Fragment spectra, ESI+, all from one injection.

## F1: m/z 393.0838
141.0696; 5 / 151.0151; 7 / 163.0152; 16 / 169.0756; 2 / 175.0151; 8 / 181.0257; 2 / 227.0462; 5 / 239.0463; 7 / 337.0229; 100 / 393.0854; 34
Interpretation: Losses from the precursor: C4H8 to 337.0229. Tentative formulas, best first: C20H19NaO5P+ (score 0.10, explains 100%). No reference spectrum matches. tR 3.1 min.

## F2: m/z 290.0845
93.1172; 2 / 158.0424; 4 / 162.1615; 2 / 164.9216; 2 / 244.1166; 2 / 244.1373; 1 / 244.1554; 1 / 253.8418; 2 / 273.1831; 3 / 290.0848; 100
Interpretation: Best ion formula, uncertain: C10H13N5NaO4+. Another ion of the same compound would help confirm this. tR 3.5 min.

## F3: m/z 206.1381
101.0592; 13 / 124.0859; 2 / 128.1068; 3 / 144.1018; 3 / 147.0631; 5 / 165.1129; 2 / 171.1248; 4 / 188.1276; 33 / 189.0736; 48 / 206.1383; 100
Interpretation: Best ion formula, uncertain: C9H20NO4+. This scan alone may not settle the call. tR 3.8 min.

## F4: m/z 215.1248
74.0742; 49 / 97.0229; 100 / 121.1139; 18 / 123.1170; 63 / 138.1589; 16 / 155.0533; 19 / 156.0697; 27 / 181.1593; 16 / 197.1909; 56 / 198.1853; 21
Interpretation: No confident formula. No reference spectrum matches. tR 4.1 min.

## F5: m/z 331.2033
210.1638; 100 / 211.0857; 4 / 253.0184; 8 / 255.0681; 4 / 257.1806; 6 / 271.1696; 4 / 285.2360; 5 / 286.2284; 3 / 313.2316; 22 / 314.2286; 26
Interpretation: Composition C16H31N2O3S+; not identified further. This scan alone may not settle the call. tR 4.4 min.

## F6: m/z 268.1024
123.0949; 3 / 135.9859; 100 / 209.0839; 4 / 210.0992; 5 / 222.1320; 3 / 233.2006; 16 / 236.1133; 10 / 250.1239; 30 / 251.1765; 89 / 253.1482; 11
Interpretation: Composition C10H14N5O4+; not identified further. This scan alone may not settle the call. Much of the strong signal is not assigned to this ion. tR 5.3 min.

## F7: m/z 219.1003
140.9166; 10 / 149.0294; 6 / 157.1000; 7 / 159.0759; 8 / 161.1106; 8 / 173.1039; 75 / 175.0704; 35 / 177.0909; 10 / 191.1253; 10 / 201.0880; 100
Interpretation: Best ion formula, uncertain: C13H15O3+. Much of the strong signal is not assigned to this ion. tR 5.9 min.

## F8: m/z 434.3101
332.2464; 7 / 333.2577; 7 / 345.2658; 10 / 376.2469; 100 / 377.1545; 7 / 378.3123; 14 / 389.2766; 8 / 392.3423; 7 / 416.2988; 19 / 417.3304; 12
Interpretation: No confident formula. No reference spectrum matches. tR 6.7 min.

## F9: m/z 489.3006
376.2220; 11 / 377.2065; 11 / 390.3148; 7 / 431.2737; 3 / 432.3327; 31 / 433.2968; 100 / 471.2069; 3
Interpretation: Best ion formula, uncertain: C29H44O4P+. What was isolated is the M+2 isotope of that ion. tR 8.6 min.

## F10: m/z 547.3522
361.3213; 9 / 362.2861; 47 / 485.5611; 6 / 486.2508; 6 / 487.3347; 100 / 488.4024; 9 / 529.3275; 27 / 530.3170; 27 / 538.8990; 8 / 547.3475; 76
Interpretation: Losses from the precursor: C2H4O2 to 487.3347. Tentative formulas, best first: C31H51N2O4S+ (score 0.17, explains 46%). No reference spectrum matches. tR 12.8 min.

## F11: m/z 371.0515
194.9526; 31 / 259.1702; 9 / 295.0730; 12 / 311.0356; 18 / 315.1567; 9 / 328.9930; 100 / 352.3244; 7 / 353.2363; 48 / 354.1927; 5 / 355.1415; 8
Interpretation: Reads as metal adduct ion. This scan alone may not settle the call. Confidence 0.76. tR 13.8 min.

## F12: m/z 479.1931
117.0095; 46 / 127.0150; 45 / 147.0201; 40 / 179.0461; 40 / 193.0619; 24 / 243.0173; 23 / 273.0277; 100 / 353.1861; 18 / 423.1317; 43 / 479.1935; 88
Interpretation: Ion C21H37O8P2+, likely [M+H]+ of C21H36O8P2; structure open. Confidence 0.79. tR 15.4 min.
Assigned peaks: 127.0150 = C2H8O4P+; 147.0201 = C5H8O3P+; 179.0461 = C6H12O4P+; 193.0619 = C7H14O4P+; 243.0173 = C6H13O6P2+; 273.0277 = C7H15O7P2+; 353.1861 = C19H30O4P+ loss of C2H7O4P; 423.1317 = C17H29O8P2+ loss of C4H8; 479.1935 = C21H37O8P2+ precursor
Structure candidates for C21H36O8P2 [M+H]+, most likely first: COP(=O)(OC)OCC1(CO)COP(Oc2ccc(C(C)(C)C)cc2C(C)(C)C)OC1 (in silico) (13%); not listed (87%)

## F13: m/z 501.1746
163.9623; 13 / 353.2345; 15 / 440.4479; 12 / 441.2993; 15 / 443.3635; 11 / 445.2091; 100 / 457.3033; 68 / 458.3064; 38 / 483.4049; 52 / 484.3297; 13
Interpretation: Best ion formula, uncertain: C21H36NaO8P2+. Another ion of the same compound would help confirm this. tR 16.7 min.

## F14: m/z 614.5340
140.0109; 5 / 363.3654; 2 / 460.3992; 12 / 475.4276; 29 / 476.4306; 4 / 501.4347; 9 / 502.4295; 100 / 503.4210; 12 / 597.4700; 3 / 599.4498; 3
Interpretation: Reads as inorganic or metal-containing ion. This scan alone may not settle the call. Confidence 0.57. tR 18.9 min.

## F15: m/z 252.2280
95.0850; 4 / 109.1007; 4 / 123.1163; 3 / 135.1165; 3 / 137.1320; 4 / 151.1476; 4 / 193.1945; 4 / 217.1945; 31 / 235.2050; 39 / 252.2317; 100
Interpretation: No confident formula. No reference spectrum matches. tR 19.1 min.

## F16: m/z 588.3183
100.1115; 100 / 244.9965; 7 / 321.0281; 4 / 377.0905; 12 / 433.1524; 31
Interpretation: By mass alone: 100.1115 C6H14N+. Tentative formulas, best first: C29H52NO7P2+ (score 0.38, explains 100%). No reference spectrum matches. tR 21.1 min.

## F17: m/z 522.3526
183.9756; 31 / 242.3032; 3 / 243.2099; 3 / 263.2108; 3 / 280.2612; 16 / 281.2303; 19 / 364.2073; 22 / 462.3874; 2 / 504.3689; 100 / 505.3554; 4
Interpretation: Composition C26H53NO7P+; not identified further. This scan alone may not settle the call. Much of the strong signal is not assigned to this ion. tR 21.2 min.

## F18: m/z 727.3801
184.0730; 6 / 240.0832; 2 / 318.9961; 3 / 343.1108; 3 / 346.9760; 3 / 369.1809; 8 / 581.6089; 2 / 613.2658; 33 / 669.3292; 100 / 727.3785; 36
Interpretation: Tentative formulas, best first: C32H59N2O16+ (score 0.08, explains 95%). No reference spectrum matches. tR 23.9 min.

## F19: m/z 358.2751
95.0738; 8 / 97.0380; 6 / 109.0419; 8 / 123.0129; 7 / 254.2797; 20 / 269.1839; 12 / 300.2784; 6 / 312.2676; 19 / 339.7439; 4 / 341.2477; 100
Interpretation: Best ion formula, uncertain: C20H40NO2S+. This scan alone may not settle the call. tR 24.0 min.

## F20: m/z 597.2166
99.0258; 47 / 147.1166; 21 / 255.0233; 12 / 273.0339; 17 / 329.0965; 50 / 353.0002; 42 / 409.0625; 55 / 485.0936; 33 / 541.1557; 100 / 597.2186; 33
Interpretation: Losses from the precursor: C4H8 to 541.1557. By mass alone: 147.1166 C11H15+. No confident formula. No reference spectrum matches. tR 28.3 min.

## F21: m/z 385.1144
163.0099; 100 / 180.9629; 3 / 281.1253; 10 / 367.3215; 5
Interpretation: Tentative formulas, best first: C15H21N4O6S+ (score 0.09, explains 76%). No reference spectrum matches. tR 29.3 min.

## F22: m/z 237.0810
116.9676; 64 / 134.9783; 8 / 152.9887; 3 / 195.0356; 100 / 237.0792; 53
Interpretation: Likely calcium adduct ion: CaC8H21O3S+. Confidence 0.93. tR 29.8 min.

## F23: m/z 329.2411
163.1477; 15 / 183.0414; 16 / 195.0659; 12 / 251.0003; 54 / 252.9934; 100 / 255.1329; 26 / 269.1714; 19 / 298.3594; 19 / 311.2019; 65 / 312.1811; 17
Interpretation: By mass alone: 163.1477 C12H19+. No confident formula. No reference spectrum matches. tR 31.1 min.

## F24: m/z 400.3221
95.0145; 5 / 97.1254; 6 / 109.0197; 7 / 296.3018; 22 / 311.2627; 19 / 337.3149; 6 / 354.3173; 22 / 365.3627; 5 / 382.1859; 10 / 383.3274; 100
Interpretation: Composition C23H46NO2S+; not identified further. This scan alone may not settle the call. Much of the strong signal is not assigned to this ion. tR 31.9 min.

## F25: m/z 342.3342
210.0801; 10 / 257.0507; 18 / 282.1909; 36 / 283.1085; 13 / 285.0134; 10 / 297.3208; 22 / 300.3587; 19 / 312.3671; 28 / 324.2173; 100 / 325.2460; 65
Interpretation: Best ion formula, uncertain: C21H44NO2+. Much of the strong signal is not assigned to this ion. tR 33.0 min.

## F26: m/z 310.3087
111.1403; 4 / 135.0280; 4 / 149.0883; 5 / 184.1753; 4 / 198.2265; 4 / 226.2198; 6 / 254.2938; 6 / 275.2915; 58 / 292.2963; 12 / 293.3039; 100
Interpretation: Best ion formula, uncertain: C20H40NO+. Much of the strong signal is not assigned to this ion. tR 33.9 min.

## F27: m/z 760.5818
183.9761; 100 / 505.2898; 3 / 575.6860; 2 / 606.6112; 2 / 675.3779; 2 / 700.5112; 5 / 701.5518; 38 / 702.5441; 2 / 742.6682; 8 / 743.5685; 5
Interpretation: Tentatively the lipid PC 34:1 (C42H83NO8P, [M]+). Confidence 0.56. tR 35.8 min.

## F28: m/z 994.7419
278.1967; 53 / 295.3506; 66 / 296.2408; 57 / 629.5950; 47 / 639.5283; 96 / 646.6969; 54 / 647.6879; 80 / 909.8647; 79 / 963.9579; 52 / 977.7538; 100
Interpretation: Best ion formula, uncertain: C57H102NO12+. What was isolated is the M+2 isotope of that ion. tR 36.6 min.

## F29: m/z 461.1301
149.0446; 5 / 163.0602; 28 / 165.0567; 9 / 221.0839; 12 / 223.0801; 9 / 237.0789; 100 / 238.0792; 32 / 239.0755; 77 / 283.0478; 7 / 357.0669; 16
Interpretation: Tentative formulas, best first: C18H26N2O10P+ (score 0.13, explains 95%). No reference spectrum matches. tR 38.3 min.

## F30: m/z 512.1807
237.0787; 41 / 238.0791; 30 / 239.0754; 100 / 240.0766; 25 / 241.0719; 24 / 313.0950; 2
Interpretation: Tentative formulas, best first: C20H31N3NaO11+ (score 0.09, explains 100%). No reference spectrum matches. tR 38.3 min.

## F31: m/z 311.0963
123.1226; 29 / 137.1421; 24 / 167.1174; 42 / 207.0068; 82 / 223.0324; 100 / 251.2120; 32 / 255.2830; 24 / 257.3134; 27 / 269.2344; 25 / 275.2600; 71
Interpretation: Reads as siloxane background ion. This scan alone may not settle the call. Confidence 0.93. tR 38.4 min.

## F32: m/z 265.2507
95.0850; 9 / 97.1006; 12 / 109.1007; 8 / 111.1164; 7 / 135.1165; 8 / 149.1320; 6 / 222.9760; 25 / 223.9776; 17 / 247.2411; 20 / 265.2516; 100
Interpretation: Composition C18H33O+; not identified further. Confidence 1.00. tR 38.7 min.
Assigned peaks: 95.0850 = C7H11+ loss of C11H22O; 97.1006 = C7H13+ loss of C11H20O; 109.1007 = C8H13+ loss of C10H20O; 111.1164 = C8H15+ loss of C10H18O; 135.1165 = C10H15+ loss of C8H18O; 149.1320 = C11H17+ loss of C7H16O; 247.2411 = C18H31+ loss of H2O; 265.2516 = C18H33O+ precursor

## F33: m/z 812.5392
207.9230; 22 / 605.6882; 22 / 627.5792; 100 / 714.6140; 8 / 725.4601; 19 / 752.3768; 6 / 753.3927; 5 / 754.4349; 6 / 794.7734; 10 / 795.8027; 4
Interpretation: Best ion formula, uncertain: C44H79NO10P+. tR 39.7 min.

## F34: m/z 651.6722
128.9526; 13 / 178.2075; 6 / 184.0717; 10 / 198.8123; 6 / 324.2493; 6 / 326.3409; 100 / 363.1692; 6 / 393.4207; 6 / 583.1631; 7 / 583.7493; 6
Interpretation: Best ion formula, uncertain: C42H87N2O2+. Confidence 0.63. tR 40.6 min.
Assigned peaks: 326.3409 = C21H44NO+; 393.4207 = C26H53N2+

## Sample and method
Source: Homo sapiens
MS platform: LTQ Orbitrap Velos
Method: lipidomics, positive mode
Treatment: MERS-CoV delta16 mutant infection
Material: Calu-3 2B4 cells
Time: 3 hours
Data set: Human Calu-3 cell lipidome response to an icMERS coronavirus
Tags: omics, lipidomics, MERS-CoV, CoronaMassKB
